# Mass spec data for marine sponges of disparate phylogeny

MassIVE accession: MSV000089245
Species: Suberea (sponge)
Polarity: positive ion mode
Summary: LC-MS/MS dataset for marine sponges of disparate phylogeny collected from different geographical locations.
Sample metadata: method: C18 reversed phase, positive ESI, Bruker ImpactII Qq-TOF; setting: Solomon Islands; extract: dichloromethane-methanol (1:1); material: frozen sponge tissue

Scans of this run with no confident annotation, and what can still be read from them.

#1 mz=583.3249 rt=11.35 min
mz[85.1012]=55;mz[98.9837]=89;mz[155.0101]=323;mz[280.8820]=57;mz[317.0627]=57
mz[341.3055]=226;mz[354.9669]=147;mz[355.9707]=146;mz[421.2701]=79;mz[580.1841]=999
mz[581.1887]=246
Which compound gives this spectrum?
Composition C27H52O11P+; not identified further. This ion alone may not settle the call. Much of the strong signal is not assigned to this ion.

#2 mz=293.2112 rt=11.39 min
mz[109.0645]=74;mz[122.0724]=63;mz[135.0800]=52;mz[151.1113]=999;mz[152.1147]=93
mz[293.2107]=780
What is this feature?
Peaks explained: 151.1113 C10H15O+, 109.0645 C7H9O+. Ion C18H29O3+, likely [M+H]+ of C18H28O3; structure open.
Possible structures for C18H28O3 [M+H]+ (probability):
- 23% Mueggelone, CCC=CCC1OC1C=CC1CCCCCCCC(=O)O1
- 77% other

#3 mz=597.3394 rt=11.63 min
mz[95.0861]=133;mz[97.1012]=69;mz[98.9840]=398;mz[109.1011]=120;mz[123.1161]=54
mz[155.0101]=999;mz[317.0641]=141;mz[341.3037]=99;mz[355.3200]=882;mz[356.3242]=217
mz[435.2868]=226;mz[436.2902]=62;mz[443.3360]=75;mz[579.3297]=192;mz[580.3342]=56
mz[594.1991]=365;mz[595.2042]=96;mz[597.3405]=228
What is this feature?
Precursor loses H2O to 579.3297, C6H10O5 to 435.2868. Tentatively the lipid LPI 19:0 (C28H55O12P, [M+H-H2O]+).

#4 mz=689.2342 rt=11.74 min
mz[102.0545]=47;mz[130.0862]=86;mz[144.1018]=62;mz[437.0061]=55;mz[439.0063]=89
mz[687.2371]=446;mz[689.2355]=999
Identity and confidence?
Low-mass fragments fit 144.1018 C7H14NO2+, 130.0862 C6H12NO2+, 102.0545 C4H8NO2+.

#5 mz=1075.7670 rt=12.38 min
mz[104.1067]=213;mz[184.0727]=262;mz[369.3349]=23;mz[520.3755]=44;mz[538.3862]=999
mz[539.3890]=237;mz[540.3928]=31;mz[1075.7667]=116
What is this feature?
Composition C54H113N2O14P2+; not identified further. This ion alone may not settle the call. Much of the strong signal is not assigned to this ion.

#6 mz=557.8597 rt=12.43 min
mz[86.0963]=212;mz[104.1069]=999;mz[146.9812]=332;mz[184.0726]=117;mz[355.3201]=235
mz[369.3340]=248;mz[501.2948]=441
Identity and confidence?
Low-mass fragments fit 104.1069 C5H14NO+, 86.0963 C5H12N+.

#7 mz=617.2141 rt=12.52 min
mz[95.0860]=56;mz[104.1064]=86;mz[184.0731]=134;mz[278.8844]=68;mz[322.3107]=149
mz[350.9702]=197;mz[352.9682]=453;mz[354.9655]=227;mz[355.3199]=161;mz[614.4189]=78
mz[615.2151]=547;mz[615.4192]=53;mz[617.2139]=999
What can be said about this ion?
Low-mass fragments fit 104.1064 C5H14NO+, 95.0860 C7H11+.

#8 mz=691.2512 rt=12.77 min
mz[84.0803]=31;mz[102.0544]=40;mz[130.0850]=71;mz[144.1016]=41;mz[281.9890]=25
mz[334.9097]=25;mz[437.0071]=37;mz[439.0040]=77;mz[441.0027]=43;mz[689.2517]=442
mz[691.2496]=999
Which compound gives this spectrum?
Low-mass fragments fit 102.0544 C4H8NO2+, 84.0803 C5H10N+.

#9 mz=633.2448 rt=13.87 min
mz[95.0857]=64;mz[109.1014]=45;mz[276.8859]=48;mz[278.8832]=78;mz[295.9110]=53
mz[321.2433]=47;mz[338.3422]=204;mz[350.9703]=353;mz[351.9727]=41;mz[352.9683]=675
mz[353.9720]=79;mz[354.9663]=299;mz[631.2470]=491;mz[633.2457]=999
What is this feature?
Low-mass fragments fit 109.1014 C8H13+, 95.0857 C7H11+.

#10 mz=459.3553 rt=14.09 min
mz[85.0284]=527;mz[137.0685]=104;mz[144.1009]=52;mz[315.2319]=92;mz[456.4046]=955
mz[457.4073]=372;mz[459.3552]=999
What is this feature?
Tentative composition C26H48N2NaO3+. This ion alone may not settle the call.

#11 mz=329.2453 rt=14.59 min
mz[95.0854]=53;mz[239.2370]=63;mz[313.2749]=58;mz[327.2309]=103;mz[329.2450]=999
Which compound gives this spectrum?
Fragments: 239.2370 C16H31O+, 95.0854 C7H11+. Tentative composition C20H34NaO2+.

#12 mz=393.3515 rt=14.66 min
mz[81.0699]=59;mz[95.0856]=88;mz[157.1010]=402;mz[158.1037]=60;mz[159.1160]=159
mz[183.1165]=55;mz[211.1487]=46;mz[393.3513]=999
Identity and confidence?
Tentative composition C29H45+. This ion alone may not settle the call.

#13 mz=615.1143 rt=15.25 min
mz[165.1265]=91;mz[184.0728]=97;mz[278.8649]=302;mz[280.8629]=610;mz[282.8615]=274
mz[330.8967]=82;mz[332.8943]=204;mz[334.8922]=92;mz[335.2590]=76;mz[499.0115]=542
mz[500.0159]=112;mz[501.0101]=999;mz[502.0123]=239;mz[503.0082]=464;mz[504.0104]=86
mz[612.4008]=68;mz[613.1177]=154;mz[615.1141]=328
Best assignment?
Not annotated.

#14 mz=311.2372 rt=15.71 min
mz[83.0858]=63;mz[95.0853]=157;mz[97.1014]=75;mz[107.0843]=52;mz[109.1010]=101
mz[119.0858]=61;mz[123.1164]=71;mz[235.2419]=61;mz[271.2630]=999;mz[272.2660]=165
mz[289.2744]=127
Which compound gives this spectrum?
Low-mass fragments fit 123.1164 C9H15+, 109.1010 C8H13+, 97.1014 C7H13+, 95.0853 C7H11+, 83.0858 C6H11+.

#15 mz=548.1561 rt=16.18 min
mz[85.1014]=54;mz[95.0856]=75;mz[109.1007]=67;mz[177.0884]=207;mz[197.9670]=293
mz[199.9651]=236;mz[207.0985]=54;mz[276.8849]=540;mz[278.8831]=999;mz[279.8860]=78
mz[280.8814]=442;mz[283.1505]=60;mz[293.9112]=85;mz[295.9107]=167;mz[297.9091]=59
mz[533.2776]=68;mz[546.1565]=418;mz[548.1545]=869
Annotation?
Low-mass fragments fit 109.1007 C8H13+, 95.0856 C7H11+, 85.1014 C6H13+.

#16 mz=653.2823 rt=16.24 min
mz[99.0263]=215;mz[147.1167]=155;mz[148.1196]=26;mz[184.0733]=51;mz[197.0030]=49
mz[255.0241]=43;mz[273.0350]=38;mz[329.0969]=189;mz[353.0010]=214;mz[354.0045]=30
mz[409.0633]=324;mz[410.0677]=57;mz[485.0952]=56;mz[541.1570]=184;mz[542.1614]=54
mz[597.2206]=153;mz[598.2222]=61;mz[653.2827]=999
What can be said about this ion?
Precursor loses C4H8 to 597.2206. Low-mass fragments fit 147.1167 C11H15+.

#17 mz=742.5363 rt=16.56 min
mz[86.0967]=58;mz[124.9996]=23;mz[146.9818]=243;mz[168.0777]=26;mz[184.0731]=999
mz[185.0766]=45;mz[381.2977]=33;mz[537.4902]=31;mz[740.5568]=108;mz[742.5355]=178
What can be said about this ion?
Tentative composition C39H78NNaO8P+. Likely class: Glycerophospholipids.

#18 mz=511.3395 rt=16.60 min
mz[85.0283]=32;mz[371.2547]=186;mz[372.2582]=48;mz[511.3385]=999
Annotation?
Assigned ions: 371.2547 C22H36NaO3+, 85.0283 C4H5O2+. Tentative composition C30H48NaO5+.

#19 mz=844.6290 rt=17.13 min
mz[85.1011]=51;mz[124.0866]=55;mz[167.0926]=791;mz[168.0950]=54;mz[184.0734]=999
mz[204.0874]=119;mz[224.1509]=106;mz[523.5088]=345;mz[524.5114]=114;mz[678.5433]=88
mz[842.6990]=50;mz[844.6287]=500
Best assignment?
Low-mass fragments fit 124.0866 C6H10N3+, 85.1011 C6H13+.

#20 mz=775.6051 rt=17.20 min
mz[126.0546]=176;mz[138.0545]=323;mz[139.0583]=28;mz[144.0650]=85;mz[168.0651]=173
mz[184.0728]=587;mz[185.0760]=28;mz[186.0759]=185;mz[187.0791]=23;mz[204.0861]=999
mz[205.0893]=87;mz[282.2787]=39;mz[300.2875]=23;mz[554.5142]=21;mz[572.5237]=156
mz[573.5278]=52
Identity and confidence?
Precursor loses C8H13NO5 to 572.5237. Low-mass fragments fit 144.0650 C6H10NO3+.

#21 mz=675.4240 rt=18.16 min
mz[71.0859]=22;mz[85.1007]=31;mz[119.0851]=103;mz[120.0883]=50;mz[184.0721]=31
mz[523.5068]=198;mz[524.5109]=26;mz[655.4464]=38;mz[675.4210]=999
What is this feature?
Tentative composition C40H60NaO7+. This ion alone may not settle the call.

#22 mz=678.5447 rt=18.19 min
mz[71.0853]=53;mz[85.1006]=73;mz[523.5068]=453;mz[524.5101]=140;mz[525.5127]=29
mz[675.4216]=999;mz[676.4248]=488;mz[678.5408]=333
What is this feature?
Low-mass fragments fit 85.1006 C6H13+, 71.0853 C5H11+.

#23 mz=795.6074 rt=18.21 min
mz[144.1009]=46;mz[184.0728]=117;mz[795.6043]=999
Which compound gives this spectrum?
Tentative composition C46H85NO7P+. The selected precursor is its M+1 isotope peak.
